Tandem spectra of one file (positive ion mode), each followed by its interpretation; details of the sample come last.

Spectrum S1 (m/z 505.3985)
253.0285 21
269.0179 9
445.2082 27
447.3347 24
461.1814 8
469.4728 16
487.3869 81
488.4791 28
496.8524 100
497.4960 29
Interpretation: Ion formula probably C30H53N2O4+. Elutes at 1591 s.

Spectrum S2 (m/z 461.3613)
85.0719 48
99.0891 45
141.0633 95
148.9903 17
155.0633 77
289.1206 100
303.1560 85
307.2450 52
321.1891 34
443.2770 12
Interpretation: Ion formula probably C29H49O4+. Another ion of the same compound would help confirm this. Much of the strong signal is not assigned to this ion. Elutes at 1976 s.

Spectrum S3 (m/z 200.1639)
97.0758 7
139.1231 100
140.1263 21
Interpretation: Ion formula probably C11H22NO2+. The call may need more than this one scan. Elutes at 1535 s.

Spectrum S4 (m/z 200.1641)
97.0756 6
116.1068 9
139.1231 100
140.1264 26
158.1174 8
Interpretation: Ion formula probably C11H22NO2+. The call may need more than this one scan. Elutes at 1701 s.

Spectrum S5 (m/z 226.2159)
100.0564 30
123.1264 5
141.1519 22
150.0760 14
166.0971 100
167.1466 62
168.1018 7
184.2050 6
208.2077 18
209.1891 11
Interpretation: Ion formula probably C14H28NO+. Much of the strong signal is not assigned to this ion. Elutes at 1921 s.

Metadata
MS platform: LTQ Velos ETD
Study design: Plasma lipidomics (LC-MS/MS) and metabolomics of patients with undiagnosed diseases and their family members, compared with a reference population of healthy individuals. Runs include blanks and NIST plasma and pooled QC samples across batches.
Run type: blank
Method: LC-MS/MS lipidomics, positive mode
Project: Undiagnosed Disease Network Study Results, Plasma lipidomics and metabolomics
